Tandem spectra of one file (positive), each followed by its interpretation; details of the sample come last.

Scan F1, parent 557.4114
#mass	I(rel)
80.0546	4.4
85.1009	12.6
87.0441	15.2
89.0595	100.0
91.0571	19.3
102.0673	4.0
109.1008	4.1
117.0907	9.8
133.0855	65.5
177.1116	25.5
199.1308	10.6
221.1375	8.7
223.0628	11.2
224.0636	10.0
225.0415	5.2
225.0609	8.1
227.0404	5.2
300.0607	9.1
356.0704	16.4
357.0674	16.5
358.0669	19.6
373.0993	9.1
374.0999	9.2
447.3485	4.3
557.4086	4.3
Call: By mass alone: 133.0855 C6H13O3+, 117.0907 C6H13O2+, 89.0595 C4H9O2+, 87.0441 C4H7O2+, 85.1009 C6H13+. Often a marker: 133.0855 (polyethylene glycol unit), 89.0595 (polyethylene glycol unit); isomers are possible. RT 6.7 min.

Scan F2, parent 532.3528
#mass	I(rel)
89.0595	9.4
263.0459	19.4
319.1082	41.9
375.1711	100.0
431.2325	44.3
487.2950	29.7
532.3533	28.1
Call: Tentative composition C31H48NO6+. The selected precursor is its M+2 isotope peak. RT 6.8 min.

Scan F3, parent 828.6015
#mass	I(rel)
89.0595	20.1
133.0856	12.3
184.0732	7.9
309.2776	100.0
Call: [M+NH4]+ of C42H82O14; a weak lead is CCCCCCCCC=CCCCCCCCC(=O)OCCOCCOCCOCCOCCOCCOCCOCCOCCOCCOCCOCCO or something close to it. Confidence 0.68. RT 6.7 min.
Peak assignments: m/z 89.0595 C4H9O2+; m/z 133.0856 C6H13O3+; m/z 309.2776 C20H37O2+
Chance of each structure for C42H82O14 [M+NH4]+: CCCCCCCCC=CCCCCCCCC(=O)OCCOCCOCCOCCOCCOCCOCCOCCOCCOCCOCCOCCO, p=68%; none of these, p=32%

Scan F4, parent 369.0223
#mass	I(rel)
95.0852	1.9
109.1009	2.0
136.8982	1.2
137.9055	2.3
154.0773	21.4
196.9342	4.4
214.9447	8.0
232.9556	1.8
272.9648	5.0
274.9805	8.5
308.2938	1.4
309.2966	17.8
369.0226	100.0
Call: Reads as inorganic or metal-containing ion. A better scan would help confirm this. Confidence 0.78. RT 6.5 min.

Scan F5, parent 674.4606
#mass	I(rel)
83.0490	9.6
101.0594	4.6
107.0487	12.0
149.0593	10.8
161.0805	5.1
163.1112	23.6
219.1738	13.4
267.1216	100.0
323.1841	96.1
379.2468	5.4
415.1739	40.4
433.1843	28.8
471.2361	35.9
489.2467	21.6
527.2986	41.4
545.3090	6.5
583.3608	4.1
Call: Likely CC(C)(C)c1cc(CCC(=O)OCC(CO)(CO)COC(=O)CCc2cc(C(C)(C)C)c(O)c(C(C)(C)C)c2)cc(C(C)(C)C)c1O (C39H60O8, [M+NH4]+). Confidence 0.77. RT 6.5 min.
Peak assignments: m/z 83.0490 C5H7O+; m/z 101.0594 C5H9O2+; m/z 107.0487 C7H7O+ hydroxybenzyl; m/z 149.0593 C9H9O2+; m/z 161.0805 C7H13O4+; m/z 163.1112 C11H15O+; m/z 219.1738 C15H23O+ from *Cc1cc(C(C)(C)C)c(O)c(C(C)(C)C)c1; m/z 267.1216 C14H19O5+; m/z 323.1841 C18H27O5+; m/z 379.2468 C22H35O5+; m/z 433.1843 C23H29O8+; m/z 489.2467 C27H37O8+; m/z 545.3090 C31H45O8+
Chance of each structure for C39H60O8 [M+NH4]+: CC(C)(C)c1cc(CCC(=O)OCC(CO)(CO)COC(=O)CCc2cc(C(C)(C)C)c(O)c(C(C)(C)C)c2)cc(C(C)(C)C)c1O, p=77%; none of these, p=23%

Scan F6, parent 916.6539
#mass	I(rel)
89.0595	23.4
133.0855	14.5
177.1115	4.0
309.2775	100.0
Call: [M+NH4]+ of C46H90O16; probably CCCCCCCCC=CCCCCCCCC(=O)OCCOCCOCCOCCOCCOCCOCCOCCOCCOCCOCCOCCOCCOCCO or a near isomer. Confidence 0.75. RT 6.6 min.
Peak assignments: m/z 89.0595 C4H9O2+; m/z 133.0855 C6H13O3+; m/z 177.1115 C8H17O4+; m/z 309.2775 C20H37O2+
Chance of each structure for C46H90O16 [M+NH4]+: CCCCCCCCC=CCCCCCCCC(=O)OCCOCCOCCOCCOCCOCCOCCOCCOCCOCCOCCOCCOCCOCCO, p=75%; none of these, p=25%

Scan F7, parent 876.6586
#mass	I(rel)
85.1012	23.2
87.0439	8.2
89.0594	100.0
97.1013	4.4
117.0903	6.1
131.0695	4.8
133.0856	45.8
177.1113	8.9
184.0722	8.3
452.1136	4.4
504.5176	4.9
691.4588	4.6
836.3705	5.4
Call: [M+NH4]+ of C44H90O15; a weak lead is CCCCCCCCCCCCCCCCOCCOCCOCCOCCOCCOCCOCCOCCOCCOCCOCCOCCOCCOCCO or something close to it. Likely class: Organooxygen compounds. Confidence 0.52. RT 6.8 min.
Peak assignments: m/z 85.1012 C6H13+; m/z 87.0439 C4H7O2+; m/z 89.0594 C4H9O2+; m/z 97.1013 C7H13+; m/z 117.0903 C6H13O2+; m/z 131.0695 C6H11O3+; m/z 133.0856 C6H13O3+; m/z 177.1113 C8H17O4+
Chance of each structure for C44H90O15 [M+NH4]+: CCCCCCCCCCCCCCCCOCCOCCOCCOCCOCCOCCOCCOCCOCCOCCOCCOCCOCCOCCO, p=43%; none of these, p=57%

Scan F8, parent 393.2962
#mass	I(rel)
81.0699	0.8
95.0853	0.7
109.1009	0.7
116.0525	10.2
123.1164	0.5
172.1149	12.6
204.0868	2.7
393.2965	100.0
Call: Tentative composition C22H42NaO4+. A better scan would help confirm this. RT 6.8 min.

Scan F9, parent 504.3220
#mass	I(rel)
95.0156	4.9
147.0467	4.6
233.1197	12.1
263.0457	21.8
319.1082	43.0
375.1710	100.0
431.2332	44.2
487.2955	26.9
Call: Tentatively CC(C)(C)c1cc2c(c(C(C)(C)C)c1)OP(=O)(O)Oc1c(cc(C(C)(C)C)cc1C(C)(C)C)C2 (C29H43O4P, [M+NH4]+). Confidence 0.63. RT 6.7 min.
Peak assignments: m/z 233.1197 C17H15N+•; m/z 263.0457 C13H12O4P+; m/z 319.1082 C17H20O4P+; m/z 375.1710 C21H28O4P+; m/z 431.2332 C25H36O4P+ (C4H11N lost); m/z 487.2955 C29H44O4P+ (NH3 lost)
Chance of each structure for C29H43O4P [M+NH4]+: CC(C)(C)c1cc2c(c(C(C)(C)C)c1)OP(=O)(O)Oc1c(cc(C(C)(C)C)cc1C(C)(C)C)C2, p=63%; none of these, p=37%

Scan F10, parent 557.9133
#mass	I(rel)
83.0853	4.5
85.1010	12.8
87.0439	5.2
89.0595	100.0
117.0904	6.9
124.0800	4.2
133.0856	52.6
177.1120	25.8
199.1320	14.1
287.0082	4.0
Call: By mass alone: 133.0856 C6H13O3+, 117.0904 C6H13O2+, 89.0595 C4H9O2+, 87.0439 C4H7O2+, 85.1010 C6H13+. Often a marker: 133.0856 (polyethylene glycol unit), 89.0595 (polyethylene glycol unit); isomers are possible. RT 6.7 min.

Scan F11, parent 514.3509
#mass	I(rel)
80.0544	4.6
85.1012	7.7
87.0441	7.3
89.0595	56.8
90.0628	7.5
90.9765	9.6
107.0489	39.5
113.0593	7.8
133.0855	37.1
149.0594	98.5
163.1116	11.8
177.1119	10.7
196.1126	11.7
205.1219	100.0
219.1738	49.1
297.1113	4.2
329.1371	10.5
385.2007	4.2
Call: C31H48NO5+; most likely C31H44O5 as [M+NH4]+. No structure assigned. Confidence 0.85. RT 6.8 min.
Peak assignments: m/z 85.1012 C6H13+; m/z 87.0441 C4H7O2+; m/z 107.0489 C7H7O+; m/z 113.0593 C6H9O2+; m/z 149.0594 C9H9O2+; m/z 163.1116 C11H15O+; m/z 205.1219 C13H17O2+; m/z 219.1738 C15H23O+; m/z 329.1371 C19H21O5+; m/z 385.2007 C23H29O5+
Chance of each structure for C31H44O5 [M+NH4]+: Cc1cc(CCC(=O)O)cc(C(C)(C)C)c1OC(=O)CCc1cc(C(C)(C)C)c(O)c(C(C)(C)C)c1, p=14%; none of these, p=86%

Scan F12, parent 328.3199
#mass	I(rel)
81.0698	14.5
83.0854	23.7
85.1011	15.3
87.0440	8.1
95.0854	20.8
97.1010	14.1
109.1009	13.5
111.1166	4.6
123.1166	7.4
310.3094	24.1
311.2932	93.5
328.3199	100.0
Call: [M+H]+ of C20H41NO2; probably NAE 18:0, CCCCCCCCCCCCCCCCCC(=O)NCCO or a near isomer. Likely class: Organonitrogen compounds. Confidence 0.82. RT 6.5 min.
Peak assignments: m/z 81.0698 C6H9+; m/z 83.0854 C6H11+; m/z 85.1011 C6H13+; m/z 87.0440 C4H7O2+; m/z 95.0854 C7H11+; m/z 97.1010 C7H13+; m/z 109.1009 C8H13+; m/z 111.1166 C8H15+; m/z 123.1166 C9H15+; m/z 310.3094 C20H40NO+ (H2O lost); m/z 311.2932 C20H39O2+ (NH3 lost); m/z 328.3199 precursor
Chance of each structure for C20H41NO2 [M+H]+: NAE 18:0, CCCCCCCCCCCCCCCCCC(=O)NCCO, p=82%; none of these, p=18%

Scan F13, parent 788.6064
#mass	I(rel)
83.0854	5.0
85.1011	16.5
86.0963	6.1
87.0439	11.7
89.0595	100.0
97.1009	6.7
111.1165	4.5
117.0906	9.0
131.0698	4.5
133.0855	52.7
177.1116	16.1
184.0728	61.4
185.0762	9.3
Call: By mass alone: 133.0855 C6H13O3+, 117.0906 C6H13O2+, 97.1009 C7H13+, 89.0595 C4H9O2+, 87.0439 C4H7O2+, 86.0963 C5H12N+, 85.1011 C6H13+. Often a marker: 133.0855 (polyethylene glycol unit), 89.0595 (polyethylene glycol unit); isomers are possible. RT 6.9 min.

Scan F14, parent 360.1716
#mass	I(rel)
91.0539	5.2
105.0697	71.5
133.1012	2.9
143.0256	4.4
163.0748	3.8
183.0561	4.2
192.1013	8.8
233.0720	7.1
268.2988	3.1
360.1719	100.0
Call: By mass alone: 105.0697 C8H9+, 91.0539 C7H7+. Candidate ion formulas, none certain: C20H27NO3P+, score 0.44; C21H27ClNO2+, score 0.28. RT 6.5 min.

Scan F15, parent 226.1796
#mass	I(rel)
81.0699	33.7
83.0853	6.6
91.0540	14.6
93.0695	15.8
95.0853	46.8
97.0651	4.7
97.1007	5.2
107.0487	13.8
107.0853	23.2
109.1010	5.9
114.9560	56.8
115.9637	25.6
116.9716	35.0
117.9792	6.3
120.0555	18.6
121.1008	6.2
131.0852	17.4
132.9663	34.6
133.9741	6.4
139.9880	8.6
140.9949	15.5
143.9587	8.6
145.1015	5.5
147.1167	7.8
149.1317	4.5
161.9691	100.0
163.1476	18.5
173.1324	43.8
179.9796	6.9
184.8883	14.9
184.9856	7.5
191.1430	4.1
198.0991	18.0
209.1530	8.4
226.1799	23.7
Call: Tentative composition C13H24NO2+. A better scan would help confirm this. RT 6.7 min.

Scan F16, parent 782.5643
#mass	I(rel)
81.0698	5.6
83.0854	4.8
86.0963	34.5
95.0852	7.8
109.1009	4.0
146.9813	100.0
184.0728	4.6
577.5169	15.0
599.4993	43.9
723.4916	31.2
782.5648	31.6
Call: Probably PC 34:1, C42H82NO8P, as [M+Na]+. Confidence 0.77. RT 6.7 min.
Peak assignments: m/z 81.0698 C6H9+; m/z 83.0854 C6H11+; m/z 86.0963 C5H12N+; m/z 95.0852 C7H11+; m/z 109.1009 C8H13+; m/z 146.9813 C2H5NaO4P+; m/z 723.4916 C39H73NaO8P+ (C3H9N lost); m/z 782.5648 precursor

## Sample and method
Source: Homo sapiens
Mass spectrometer: Q Exactive
Run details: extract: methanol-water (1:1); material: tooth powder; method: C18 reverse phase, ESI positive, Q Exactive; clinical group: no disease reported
Study: phase2 1000 teeth
Repository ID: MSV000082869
